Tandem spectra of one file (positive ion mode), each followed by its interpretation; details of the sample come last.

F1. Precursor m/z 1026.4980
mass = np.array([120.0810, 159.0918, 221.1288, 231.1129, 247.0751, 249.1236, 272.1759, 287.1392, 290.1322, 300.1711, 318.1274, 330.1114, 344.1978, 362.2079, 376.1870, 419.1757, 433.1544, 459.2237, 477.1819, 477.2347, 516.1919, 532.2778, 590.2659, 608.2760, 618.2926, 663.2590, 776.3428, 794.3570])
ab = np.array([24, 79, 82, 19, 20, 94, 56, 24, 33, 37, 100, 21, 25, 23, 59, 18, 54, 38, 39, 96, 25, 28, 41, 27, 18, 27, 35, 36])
annotation = ["C8H10N+", "C10H11N2+", "", "", "", "", "C16H22N3O+", "", "", "", "", "", "", "", "", "", "", "", "", "", "", "", "", "", "", "", "", ""]
Assignment: Likely formula C49H71N9O13S ([M+H]+, ion C49H72N9O13S+). Class: Carboxylic acids and derivatives. (p = 0.84). Retention 4.6 min.

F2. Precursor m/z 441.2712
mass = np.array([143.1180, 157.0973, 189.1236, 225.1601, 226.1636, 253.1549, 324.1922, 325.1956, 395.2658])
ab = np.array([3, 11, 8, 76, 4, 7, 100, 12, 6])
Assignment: Ranked ion formulas (unconfirmed): C21H37N4O6+ (score 0.61, explains 84%). Top candidate: [M+H]+ of C21H36N4O6. Assuming C21H37N4O6+: assigned ions: 395.2658 C20H35N4O4+, 324.1922 C16H26N3O4+, 253.1549 C13H21N2O3+, 225.1601 C12H21N2O2+, 189.1236 C8H17N2O3+, 157.0973 C7H13N2O2+. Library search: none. Retention 5.0 min.

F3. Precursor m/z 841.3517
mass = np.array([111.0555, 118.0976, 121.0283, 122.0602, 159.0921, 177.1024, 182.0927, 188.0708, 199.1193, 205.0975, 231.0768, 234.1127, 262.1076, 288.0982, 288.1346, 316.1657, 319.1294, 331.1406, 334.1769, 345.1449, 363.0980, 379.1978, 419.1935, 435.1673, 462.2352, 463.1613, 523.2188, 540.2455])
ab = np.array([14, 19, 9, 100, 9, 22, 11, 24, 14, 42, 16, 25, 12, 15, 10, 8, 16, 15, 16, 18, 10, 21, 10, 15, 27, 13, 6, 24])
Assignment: By mass alone: 159.0921 C10H11N2+, 122.0602 C7H8NO+, 118.0976 C4H12N3O+, 111.0555 C5H7N2O+. No formula scored well. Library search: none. Retention 5.0 min.

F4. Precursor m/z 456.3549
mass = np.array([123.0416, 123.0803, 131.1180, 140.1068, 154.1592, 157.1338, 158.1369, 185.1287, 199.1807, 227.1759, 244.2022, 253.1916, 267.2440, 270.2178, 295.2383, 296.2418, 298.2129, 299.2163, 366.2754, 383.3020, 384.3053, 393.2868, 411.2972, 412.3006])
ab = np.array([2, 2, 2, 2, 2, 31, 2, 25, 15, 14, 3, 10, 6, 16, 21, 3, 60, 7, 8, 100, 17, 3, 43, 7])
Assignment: Mass differences fit C2H7N to 411.2972. By mass alone: 157.1338 C8H17N2O+. Ranked ion formulas (unconfirmed): C23H46N5O4+ (score 0.31, explains 84%). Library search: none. Retention 5.1 min.

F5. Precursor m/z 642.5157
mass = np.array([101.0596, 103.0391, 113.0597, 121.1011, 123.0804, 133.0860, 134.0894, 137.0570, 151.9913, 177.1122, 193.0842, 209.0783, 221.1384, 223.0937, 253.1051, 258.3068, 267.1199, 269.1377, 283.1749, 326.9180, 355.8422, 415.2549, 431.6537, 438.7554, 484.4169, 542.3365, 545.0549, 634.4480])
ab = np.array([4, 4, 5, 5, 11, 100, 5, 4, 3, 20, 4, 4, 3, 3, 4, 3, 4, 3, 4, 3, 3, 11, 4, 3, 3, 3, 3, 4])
annotation = ["", "C4H7O3+", "C6H9O2+", "C9H13+", "C8H11O+", "C6H13O3+", "", "", "", "C8H17O4+", "", "", "", "", "", "", "", "", "", "", "", "C18H39O10+", "", "", "", "", "", ""]
Assignment: Likely formula C33H68O10 ([M+NH4]+, ion C33H72NO10+). (p = 0.74). Retention 8.0 min.
Possible structures for C33H68O10 [M+NH4]+ (probability): CCCCCCCCCCCCCCCOCCOCCOCCOCCOCCOCCOCCOCCOCCO, p=0.15; not listed, p=0.85

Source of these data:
Sample origin: Tumebacillus sp. BK434
MS platform: Q Exactive
Extract: methanol-water (1:1)
Material: culture supernatant
Medium: R2A
Strain: Tumebacillus sp. BK434
Method: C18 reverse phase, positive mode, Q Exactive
Dataset: Populus trees 153 microbial isolates
